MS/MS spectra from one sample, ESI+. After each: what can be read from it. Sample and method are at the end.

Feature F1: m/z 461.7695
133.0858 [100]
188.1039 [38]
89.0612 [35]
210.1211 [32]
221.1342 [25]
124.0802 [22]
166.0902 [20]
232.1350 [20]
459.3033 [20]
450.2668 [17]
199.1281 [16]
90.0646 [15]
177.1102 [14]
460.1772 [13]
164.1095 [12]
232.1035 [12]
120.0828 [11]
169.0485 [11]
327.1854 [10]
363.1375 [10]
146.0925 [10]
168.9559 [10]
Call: By mass alone: 146.0925 C5H12N3O2+, 133.0858 C6H13O3+. Often a marker: 133.0858 (polyethylene glycol unit); isomers are possible. No confident formula. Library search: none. Observed at 3.6 min.

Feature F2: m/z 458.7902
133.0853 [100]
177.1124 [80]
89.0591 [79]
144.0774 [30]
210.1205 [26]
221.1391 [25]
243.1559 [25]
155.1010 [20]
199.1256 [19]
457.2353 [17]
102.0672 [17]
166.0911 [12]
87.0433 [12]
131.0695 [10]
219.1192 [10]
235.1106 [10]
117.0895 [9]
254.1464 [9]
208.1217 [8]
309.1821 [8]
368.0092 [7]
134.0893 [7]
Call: By mass alone: 133.0853 C6H13O3+, 131.0695 C6H11O3+, 89.0591 C4H9O2+. Often a marker: 133.0853 (polyethylene glycol unit), 89.0591 (polyethylene glycol unit); isomers are possible. No confident formula. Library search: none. Observed at 3.6 min.

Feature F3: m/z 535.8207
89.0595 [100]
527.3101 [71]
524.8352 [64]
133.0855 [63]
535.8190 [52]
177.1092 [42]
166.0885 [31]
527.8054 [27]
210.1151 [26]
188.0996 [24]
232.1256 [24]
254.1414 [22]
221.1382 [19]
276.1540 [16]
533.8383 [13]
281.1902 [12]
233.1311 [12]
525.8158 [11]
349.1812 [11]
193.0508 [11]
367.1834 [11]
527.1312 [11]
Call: By mass alone: 133.0855 C6H13O3+, 89.0595 C4H9O2+. Often a marker: 133.0855 (polyethylene glycol unit), 89.0595 (polyethylene glycol unit); isomers are possible. No confident formula. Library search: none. Observed at 3.6 min.

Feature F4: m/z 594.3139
594.3151 [100] C28H44N5O9+ (precursor)
201.1243 [49]
207.1128 [28] C11H15N2O2+
463.2186 [28] C22H31N4O7+
120.0824 [27]
445.2056 [26] C19H31N3O9+•
298.1412 [21]
229.1186 [21] C10H17N2O4+
279.1725 [18] C18H21N3+•
366.1976 [15] C13H28N5O7+
576.2949 [13]
316.1493 [13] C13H22N3O6+
172.8348 [9]
591.3566 [9]
464.1859 [8]
133.0858 [8] C6H13O3+
298.1134 [8]
446.1995 [8] C18H30N4O9+•
373.2176 [7] C14H33N2O9+
183.1178 [6]
280.1743 [6]
185.1163 [6] C10H17O3+
Call: Ion formula probably C28H44N5O9+. Observed at 3.7 min.
Structure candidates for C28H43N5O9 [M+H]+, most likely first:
- CC(C)CC(NC(=O)C(NC(=O)C(N)CCC(=O)O)C(C)C)C(=O)NC(Cc1ccccc1)C(=O)NC(CO)C(=O)O 0.20
- something else 0.80

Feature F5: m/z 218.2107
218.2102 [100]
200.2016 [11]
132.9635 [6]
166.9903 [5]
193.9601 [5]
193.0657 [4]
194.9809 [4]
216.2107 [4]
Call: Ion formula probably C12H28NO2+. A better scan would help confirm this. Observed at 3.6 min.

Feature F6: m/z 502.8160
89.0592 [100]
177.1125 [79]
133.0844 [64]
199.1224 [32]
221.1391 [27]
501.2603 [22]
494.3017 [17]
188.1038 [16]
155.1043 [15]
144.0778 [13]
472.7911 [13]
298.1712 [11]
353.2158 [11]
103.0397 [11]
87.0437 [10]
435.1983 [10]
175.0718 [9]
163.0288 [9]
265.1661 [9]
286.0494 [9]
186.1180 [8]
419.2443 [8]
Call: By mass alone: 89.0592 C4H9O2+, 87.0437 C4H7O2+. Often a marker: 89.0592 (polyethylene glycol unit); isomers are possible. No confident formula. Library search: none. Observed at 3.6 min.

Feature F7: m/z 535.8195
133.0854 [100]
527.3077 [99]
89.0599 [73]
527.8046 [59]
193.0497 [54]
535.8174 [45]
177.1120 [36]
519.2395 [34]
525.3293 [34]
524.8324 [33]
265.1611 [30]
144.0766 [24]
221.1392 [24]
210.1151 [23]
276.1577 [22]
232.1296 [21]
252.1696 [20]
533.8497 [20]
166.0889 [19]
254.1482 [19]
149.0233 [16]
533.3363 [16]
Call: By mass alone: 144.0766 C5H10N3O2+, 133.0854 C6H13O3+, 89.0599 C4H9O2+. Often a marker: 133.0854 (polyethylene glycol unit), 89.0599 (polyethylene glycol unit); isomers are possible. No confident formula. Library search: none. Observed at 3.7 min.

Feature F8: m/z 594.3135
594.3118 [100] C28H44N5O9+ (precursor)
201.1229 [57] C9H17N2O3+
207.1109 [53] C9H13N5O+•
445.2079 [30] C22H29N4O6+
120.0806 [29] C8H10N+
568.2973 [25] C26H42N5O9+ (C2H2 lost)
208.1180 [19]
155.1186 [17] C8H15N2O+
298.1365 [17]
229.1206 [15] C13H15N3O+•
279.1702 [14] C15H23N2O3+
591.3590 [14]
464.2359 [12]
473.2887 [11] C26H39N3O5+•
179.0225 [11]
493.0920 [11]
87.0455 [10]
312.9799 [10]
235.1063 [10] C12H15N2O3+
526.7338 [10]
441.6888 [9]
366.2008 [9] C18H28N3O5+
Call: Ion formula probably C28H44N5O9+. Observed at 3.7 min.
Structure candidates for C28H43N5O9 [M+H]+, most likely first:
- CC(C)CC(NC(=O)C(NC(=O)C(N)CCC(=O)O)C(C)C)C(=O)NC(Cc1ccccc1)C(=O)NC(CO)C(=O)O 0.20
- CC(C)CC(N)C(=O)NC(Cc1ccc(O)cc1)C(=O)NC(CCC(=O)O)C(=O)NC(C(=O)NC(C)C(=O)O)C(C)C 0.07
- something else 0.73

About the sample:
Organism: Homo sapiens
Mass spectrometer: maXis
Study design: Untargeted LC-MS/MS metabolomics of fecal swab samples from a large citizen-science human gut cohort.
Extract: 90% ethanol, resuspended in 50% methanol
Material: feces
Clinical group: unhealthy (not otherwise specified)
Data set: AmericanGut3K dataset
